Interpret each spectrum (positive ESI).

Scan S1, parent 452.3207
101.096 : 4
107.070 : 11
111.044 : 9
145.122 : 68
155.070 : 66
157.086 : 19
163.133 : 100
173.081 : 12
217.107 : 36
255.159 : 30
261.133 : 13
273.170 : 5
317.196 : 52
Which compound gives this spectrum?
Likely Bis[2-(2-butoxyethoxy)ethyl] hexandioate, CCCCOCCOCCOC(=O)CCCCC(=O)OCCOCCOCCCC (C22H42O8, [M+NH4]+). Estimated probability 0.72. RT 11.6 min.
Candidates for C22H42O8 [M+NH4]+, with the chance of each: Bis[2-(2-butoxyethoxy)ethyl] hexandioate, CCCCOCCOCCOC(=O)CCCCC(=O)OCCOCCOCCCC, p=72%; bis[2-[2-(2-methylpropoxy)ethoxy]ethyl] hexanedioate, CC(C)COCCOCCOC(=O)CCCCC(=O)OCCOCCOCC(C)C, p=7%; bis[2-(2-butoxyethoxy)ethyl] 3-methylpentanedioate, CCCCOCCOCCOC(=O)CC(C)CC(=O)OCCOCCOCCCC, p=3%; other, p=18%
Peak assignments: 101.096 = C6H13O+; 107.070 = C4H11O3+; 111.044 = C6H7O2+; 145.122 = C8H17O2+; 155.070 = C8H11O3+; 157.086 = C8H13O3+; 163.133 = C8H19O3+; 173.081 = C8H13O4+; 217.107 = C10H17O5+

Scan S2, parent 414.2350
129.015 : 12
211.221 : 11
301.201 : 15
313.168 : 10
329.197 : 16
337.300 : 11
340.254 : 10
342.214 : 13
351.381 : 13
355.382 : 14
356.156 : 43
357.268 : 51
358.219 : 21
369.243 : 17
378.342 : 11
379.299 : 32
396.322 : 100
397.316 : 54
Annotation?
Composition C21H33N3NaO4+; not identified further. Another ion of the same compound would help confirm this. RT 11.0 min.

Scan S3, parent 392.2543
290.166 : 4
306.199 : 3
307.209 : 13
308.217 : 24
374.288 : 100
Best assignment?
Tentative composition C21H34N3O4+. This scan alone may not settle the call. Some main peaks are unassigned, so the spectrum may be mixed. RT 11.7 min.

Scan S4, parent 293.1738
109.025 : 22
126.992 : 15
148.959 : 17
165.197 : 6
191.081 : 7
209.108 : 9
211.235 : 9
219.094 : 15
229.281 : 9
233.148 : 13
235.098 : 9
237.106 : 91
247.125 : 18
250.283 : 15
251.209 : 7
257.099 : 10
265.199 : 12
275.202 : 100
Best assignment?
Composition C17H25O4+; not identified further. This scan alone may not settle the call. Some main peaks are unassigned, so the spectrum may be mixed. RT 11.9 min.

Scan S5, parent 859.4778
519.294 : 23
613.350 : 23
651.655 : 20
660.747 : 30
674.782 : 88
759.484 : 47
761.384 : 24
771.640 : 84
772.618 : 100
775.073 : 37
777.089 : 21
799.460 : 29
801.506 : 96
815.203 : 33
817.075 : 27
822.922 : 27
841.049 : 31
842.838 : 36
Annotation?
Tentative composition C42H71N2O16+. Another ion of the same compound would help confirm this. Some main peaks are unassigned, so the spectrum may be mixed. RT 10.5 min.

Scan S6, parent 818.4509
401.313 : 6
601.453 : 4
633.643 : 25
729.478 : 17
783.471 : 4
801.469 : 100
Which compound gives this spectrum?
Tentative composition C40H68NO16+. This scan alone may not settle the call. Some main peaks are unassigned, so the spectrum may be mixed. RT 11.5 min.

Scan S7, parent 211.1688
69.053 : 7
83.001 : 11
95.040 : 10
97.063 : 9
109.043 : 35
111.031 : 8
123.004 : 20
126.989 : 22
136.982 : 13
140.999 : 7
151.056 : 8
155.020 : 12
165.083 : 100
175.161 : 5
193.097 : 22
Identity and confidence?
Composition C13H23O2+; not identified further. This scan alone may not settle the call. Some main peaks are unassigned, so the spectrum may be mixed. RT 11.2 min.

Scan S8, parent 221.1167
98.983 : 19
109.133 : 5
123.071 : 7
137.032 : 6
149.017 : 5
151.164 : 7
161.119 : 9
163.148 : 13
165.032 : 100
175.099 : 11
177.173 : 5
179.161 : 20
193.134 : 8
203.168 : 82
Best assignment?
Composition C13H17O3+; not identified further. This scan alone may not settle the call. Some main peaks are unassigned, so the spectrum may be mixed. RT 11.9 min.

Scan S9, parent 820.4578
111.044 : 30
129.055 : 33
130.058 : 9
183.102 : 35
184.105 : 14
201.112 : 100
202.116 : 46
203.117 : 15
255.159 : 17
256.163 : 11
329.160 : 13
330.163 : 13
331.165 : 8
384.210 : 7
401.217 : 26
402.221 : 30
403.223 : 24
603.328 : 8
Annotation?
Tentative composition C40H68NO16+. The selected precursor is its M+2 isotope peak. Estimated probability 0.69. RT 10.6 min.

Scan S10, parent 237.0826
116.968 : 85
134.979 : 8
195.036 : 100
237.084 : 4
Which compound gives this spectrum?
Likely calcium adduct ion: CaC8H21O3S+. Estimated probability 0.93. RT 12.0 min.

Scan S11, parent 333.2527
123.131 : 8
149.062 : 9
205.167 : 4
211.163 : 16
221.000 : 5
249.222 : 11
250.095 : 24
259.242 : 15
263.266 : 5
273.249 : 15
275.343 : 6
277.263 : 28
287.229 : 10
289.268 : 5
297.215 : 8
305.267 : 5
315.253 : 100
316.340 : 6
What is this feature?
Tentative composition C20H33N2O2+. This scan alone may not settle the call. Some main peaks are unassigned, so the spectrum may be mixed. RT 11.5 min.

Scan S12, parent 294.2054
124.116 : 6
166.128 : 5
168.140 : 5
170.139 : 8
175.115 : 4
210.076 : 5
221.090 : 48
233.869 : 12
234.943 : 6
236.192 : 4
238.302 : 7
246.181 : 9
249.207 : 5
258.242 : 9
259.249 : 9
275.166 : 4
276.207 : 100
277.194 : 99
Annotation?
Tentative composition C17H28NO3+. Some main peaks are unassigned, so the spectrum may be mixed. RT 10.9 min.

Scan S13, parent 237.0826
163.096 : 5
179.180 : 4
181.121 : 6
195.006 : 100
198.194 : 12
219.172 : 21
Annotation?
Likely calcium adduct ion: CaC8H21O3S+. This scan alone may not settle the call. Estimated probability 0.91. RT 10.9 min.

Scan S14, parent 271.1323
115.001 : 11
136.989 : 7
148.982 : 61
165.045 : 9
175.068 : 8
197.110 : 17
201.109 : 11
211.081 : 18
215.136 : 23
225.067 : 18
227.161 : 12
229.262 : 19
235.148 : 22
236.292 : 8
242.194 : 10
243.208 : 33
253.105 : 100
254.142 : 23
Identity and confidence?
Tentative composition C17H19O3+. This scan alone may not settle the call. Some main peaks are unassigned, so the spectrum may be mixed. RT 11.3 min.

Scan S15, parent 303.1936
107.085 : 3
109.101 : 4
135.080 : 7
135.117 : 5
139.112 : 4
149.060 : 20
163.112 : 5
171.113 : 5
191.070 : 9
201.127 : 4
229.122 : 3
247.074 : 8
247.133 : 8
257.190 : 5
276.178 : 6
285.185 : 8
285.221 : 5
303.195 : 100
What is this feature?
Likely formula C19H26O3 ([M+H]+, ion C19H27O3+). Estimated probability 0.83. RT 11.7 min.
Peak assignments: 107.085 = C8H11+; 109.101 = C8H13+; 135.080 = C9H11O+; 135.117 = C10H15+; 139.112 = C9H15O+; 149.060 = C9H9O2+; 163.112 = C11H15O+; 191.070 = C11H11O3+; 201.127 = C14H17O+; 229.122 = C15H17O2+ loss of C4H10O; 247.133 = C15H19O3+ loss of C4H8; 257.190 = C18H25O+ loss of CH2O2; 285.185 = C19H25O2+ loss of H2O; 303.195 = C19H27O3+ (precursor)

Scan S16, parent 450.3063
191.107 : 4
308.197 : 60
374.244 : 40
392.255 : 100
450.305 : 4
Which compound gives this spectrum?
Not annotated. RT 10.6 min.

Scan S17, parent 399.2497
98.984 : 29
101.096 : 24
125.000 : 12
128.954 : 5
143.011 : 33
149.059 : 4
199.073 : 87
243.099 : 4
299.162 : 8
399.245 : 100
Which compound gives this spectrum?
Likely Tri(butoxyethyl)phosphate, CCCCOCCOP(=O)(OCCOCCCC)OCCOCCCC (C18H39O7P, [M+H]+). Likely class: Organic phosphoric acids and derivatives. Estimated probability 0.89. RT 11.4 min.
Candidates for C18H39O7P [M+H]+, with the chance of each: Tri(butoxyethyl)phosphate, CCCCOCCOP(=O)(OCCOCCCC)OCCOCCCC, p=89%; other, p=11%
Peak assignments: 98.984 = H4O4P+; 101.096 = C6H13O+; 125.000 = C2H6O4P+; 143.011 = C2H8O5P+; 149.059 = C9H9O2+; 199.073 = C6H16O5P+; 243.099 = C8H20O6P+; 299.162 = C12H28O6P+

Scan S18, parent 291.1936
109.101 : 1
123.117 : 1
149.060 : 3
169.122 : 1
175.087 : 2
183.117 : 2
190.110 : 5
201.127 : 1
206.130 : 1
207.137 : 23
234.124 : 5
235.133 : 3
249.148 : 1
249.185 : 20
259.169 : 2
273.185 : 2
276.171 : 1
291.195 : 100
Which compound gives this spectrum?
Neutral losses: C2H2O to 249.185. Fragments with one fitting formula: 169.122 C10H17O2+, 123.117 C9H15+. RT 11.1 min.

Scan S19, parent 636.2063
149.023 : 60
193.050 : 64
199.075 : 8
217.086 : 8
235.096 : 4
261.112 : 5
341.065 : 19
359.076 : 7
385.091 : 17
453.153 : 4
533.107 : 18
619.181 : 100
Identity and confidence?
Likely formula C33H30O12 ([M+NH4]+, ion C33H34NO12+). Estimated probability 0.87. RT 11.7 min.
Peak assignments: 149.023 = C8H5O3+; 193.050 = C10H9O4+; 199.075 = C13H11O2+; 217.086 = C13H13O3+; 235.096 = C13H15O4+; 261.112 = C15H17O4+; 341.065 = C18H13O7+; 359.076 = C18H15O8+; 385.091 = C20H17O8+; 533.107 = C28H21O11+; 619.181 = C33H31O12+ loss of NH3

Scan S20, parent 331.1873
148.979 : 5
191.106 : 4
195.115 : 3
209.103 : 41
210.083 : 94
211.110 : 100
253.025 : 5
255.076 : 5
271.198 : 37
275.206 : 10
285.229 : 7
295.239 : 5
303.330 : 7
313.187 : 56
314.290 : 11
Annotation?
Composition C18H28NaO4+; not identified further. Another ion of the same compound would help confirm this. Some main peaks are unassigned, so the spectrum may be mixed. RT 11.4 min.

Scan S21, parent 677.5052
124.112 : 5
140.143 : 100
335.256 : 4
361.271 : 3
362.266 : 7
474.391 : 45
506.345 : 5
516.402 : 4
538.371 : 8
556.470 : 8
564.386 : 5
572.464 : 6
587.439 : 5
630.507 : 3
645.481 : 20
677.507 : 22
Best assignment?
Neutral losses: CH4O to 645.481. Fragments with one fitting formula: 140.143 C9H18N+, 124.112 C8H14N+. Ranked ion formulas (unconfirmed): C37H70N2NaO7+ (100% of fragment height). RT 11.1 min.

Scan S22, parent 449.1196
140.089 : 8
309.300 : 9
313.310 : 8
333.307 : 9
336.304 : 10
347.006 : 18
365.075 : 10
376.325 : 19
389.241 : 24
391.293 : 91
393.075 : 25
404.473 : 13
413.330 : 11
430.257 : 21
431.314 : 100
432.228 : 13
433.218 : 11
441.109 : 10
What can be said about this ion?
Tentative composition C23H22NaO8+. Some main peaks are unassigned, so the spectrum may be mixed. RT 11.3 min.

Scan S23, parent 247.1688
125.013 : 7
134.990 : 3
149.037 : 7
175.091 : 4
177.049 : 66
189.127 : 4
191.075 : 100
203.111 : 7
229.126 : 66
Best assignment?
Composition C16H23O2+; not identified further. This scan alone may not settle the call. Some main peaks are unassigned, so the spectrum may be mixed. RT 12.0 min.

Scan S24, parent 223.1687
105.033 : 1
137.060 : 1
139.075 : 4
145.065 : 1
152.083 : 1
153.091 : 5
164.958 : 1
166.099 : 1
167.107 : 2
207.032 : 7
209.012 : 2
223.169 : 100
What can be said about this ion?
Likely siloxane background ion. Estimated probability 0.95. RT 11.8 min.

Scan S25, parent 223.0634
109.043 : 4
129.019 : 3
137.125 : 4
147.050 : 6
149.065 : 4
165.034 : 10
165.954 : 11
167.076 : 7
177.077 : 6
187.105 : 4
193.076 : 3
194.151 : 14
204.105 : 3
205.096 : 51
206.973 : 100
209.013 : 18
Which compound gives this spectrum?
Likely siloxane background ion. This scan alone may not settle the call. Estimated probability 0.93. RT 10.9 min.

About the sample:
Source: Homo sapiens
MS platform: LTQ Orbitrap Velos
Method: lipidomics, positive mode
Treatment: MERS-CoV delta16 mutant infection
Time: 0 hours
Material: Calu-3 2B4 cells
Title: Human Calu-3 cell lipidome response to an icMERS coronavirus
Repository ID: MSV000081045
